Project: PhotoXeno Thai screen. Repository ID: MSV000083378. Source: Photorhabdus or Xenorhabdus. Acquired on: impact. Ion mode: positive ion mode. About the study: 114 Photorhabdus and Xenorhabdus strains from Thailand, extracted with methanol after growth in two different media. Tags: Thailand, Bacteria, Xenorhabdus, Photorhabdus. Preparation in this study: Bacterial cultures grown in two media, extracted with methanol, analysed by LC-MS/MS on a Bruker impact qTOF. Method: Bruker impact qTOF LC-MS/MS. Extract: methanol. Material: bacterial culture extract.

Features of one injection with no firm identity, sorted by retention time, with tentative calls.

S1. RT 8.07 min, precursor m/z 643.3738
102.0663(560) C3H8N3O+,117.0902(181) C6H13O2+,124.0798(558),131.0697(78) C6H11O3+,133.0852(999)
144.0762(153) C5H10N3O2+,146.0932(362),155.0986(214),166.0898(126),168.1068(160)
177.1119(482),188.1025(110) C7H14N3O3+,190.1197(78),198.2209(92) C13H28N+,199.1254(116)
210.1169(71) C5H16N5O4+,216.2319(157) C13H30NO+,221.1380(164),232.1287(70) C9H18N3O4+,243.1503(55) C15H19N2O+
265.1651(57),643.3809(82) C33H51N6O7+ precursor
What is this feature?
Likely formula C33H50N6O7 ([M+H]+, ion C33H51N6O7+). Class: Carboxylic acids and derivatives. A better scan would help confirm this.

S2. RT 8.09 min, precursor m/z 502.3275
100.1116(84) C6H14N+,102.0667(758),104.0527(199) C4H10NS+,111.0726(120),115.0760(128) C6H11O2+
117.0889(82),124.0795(734),128.1079(83) C7H14NO+,129.1008(388) C6H13N2O+,130.0859(297) C6H12NO2+
133.0849(999),144.0767(207) C5H10N3O2+,146.0932(312),147.1121(651) C6H15N2O2+,154.0870(78) C8H12NO2+
155.0964(81),168.1053(97),177.1110(250),224.2030(293),225.2050(112)
278.1509(119) C11H24N3O3S+,502.3338(464) C25H48N3O5S+ precursor
Best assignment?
Likely formula C25H47N3O5S ([M+H]+, ion C25H48N3O5S+). A better scan would help confirm this.

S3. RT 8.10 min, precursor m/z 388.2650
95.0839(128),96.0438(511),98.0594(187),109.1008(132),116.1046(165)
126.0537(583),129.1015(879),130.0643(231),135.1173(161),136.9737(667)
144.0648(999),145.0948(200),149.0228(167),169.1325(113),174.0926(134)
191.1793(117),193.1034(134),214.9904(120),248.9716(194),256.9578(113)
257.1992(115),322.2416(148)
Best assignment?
By mass alone: 145.0948 C6H13N2O2+, 135.1173 C10H15+. Formula: undetermined. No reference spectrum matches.

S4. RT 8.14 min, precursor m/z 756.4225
130.0645(335) C9H8N+,159.0916(999) C10H11N2+,173.1284(172) C8H17N2O2+,201.1234(272) C9H17N2O3+,245.1858(932)
257.1497(165),270.1238(344),284.1376(169) C16H18N3O2+,288.1342(151),312.1344(779)
313.1377(139),314.2071(178),369.1920(266),370.2334(303),395.1712(428)
413.1820(564),445.3019(382),494.2393(258),512.2505(421) C26H34N5O6+,631.3801(198)
738.4163(183) C38H56N7O8+,756.4260(393) C38H58N7O9+ precursor
What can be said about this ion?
Tentatively CCC(C)C1NC(=O)C(C(C)C)NC(=O)C(C(C)O)NC(=O)C(Cc2c[nH]c3ccccc23)NC(=O)C(NC(C)=O)C(C)OC(=O)C(CC(C)C)NC1=O or a related isomer (C38H57N7O9, [M+H]+). Class: Peptidomimetics.
Possible structures for C38H57N7O9 [M+H]+ (probability): CCC(C)C1NC(=O)C(C(C)C)NC(=O)C(C(C)O)NC(=O)C(Cc2c[nH]c3ccccc23)NC(=O)C(NC(C)=O)C(C)OC(=O)C(CC(C)C)NC1=O: 0.38 | none of these: 0.62

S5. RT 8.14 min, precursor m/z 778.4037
120.0799(22) C8H10N+,133.0853(18),169.1335(27) C9H17N2O+,197.1287(20),218.1169(18) C13H16NO2+
301.1539(26),314.2076(51),315.2105(13),319.1643(20),397.6915(17)
466.2340(13),508.2173(13),552.2421(39),553.2454(12),562.3237(12)
619.3199(15),621.3006(30),665.3253(109),666.3283(39),734.3813(34)
735.3845(14),778.4070(999) C38H57N7NaO9+ precursor
What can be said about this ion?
Tentatively CCC(C)C1NC(=O)C(C(C)C)NC(=O)C(C(C)O)NC(=O)C(Cc2c[nH]c3ccccc23)NC(=O)C(NC(C)=O)C(C)OC(=O)C(CC(C)C)NC1=O or a related isomer (C38H57N7O9, [M+Na]+). This ion alone may not settle the call.

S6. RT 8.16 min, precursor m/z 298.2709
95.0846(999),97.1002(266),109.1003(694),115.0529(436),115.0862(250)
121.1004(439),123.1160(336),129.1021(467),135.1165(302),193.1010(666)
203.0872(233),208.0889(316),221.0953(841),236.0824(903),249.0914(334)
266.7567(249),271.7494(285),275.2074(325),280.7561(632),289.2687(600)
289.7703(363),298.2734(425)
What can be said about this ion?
Tentative composition C18H36NO2+. Much of the strong signal is not assigned to this ion.

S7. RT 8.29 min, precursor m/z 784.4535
120.0798(635) C8H10N+,133.0851(119),169.1334(428) C9H17N2O+,197.1283(355) C10H17N2O2+,217.1548(150) C10H21N2O3+
225.1230(448) C11H17N2O3+,243.1339(152),296.1970(301),342.2025(127),344.1968(388)
372.1917(518),373.1949(136),390.2023(205),413.2757(261),526.3015(124)
544.3138(119),625.3701(625),626.3725(262),643.3806(999),644.3827(365)
685.3904(160) C35H53N6O8+,784.4581(481) C40H62N7O9+ precursor
Annotation?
[M+H]+ of C40H61N7O9; probably Xentrivalpeptide B, CC(=O)NC(C(=O)NC1C(=O)NC(Cc2ccccc2)C(=O)N2CCCC2C(=O)NC(C(C)C)C(=O)NC(C(C)C)C(=O)NC(C(C)C)C(=O)OC1C)C(C)C or a near isomer.
Possible structures for C40H61N7O9 [M+H]+ (probability): Xentrivalpeptide B, CC(=O)NC(C(=O)NC1C(=O)NC(Cc2ccccc2)C(=O)N2CCCC2C(=O)NC(C(C)C)C(=O)NC(C(C)C)C(=O)NC(C(C)C)C(=O)OC1C)C(C)C: 0.72 | none of these: 0.28

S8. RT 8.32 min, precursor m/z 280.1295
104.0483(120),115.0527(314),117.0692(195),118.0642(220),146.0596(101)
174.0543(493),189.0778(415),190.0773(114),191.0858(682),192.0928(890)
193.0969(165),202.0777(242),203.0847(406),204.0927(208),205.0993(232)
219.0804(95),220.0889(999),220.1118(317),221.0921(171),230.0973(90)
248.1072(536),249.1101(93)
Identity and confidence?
Probably not a sample metabolite as such: calcium adduct ion, CaC12H25O3Na+.
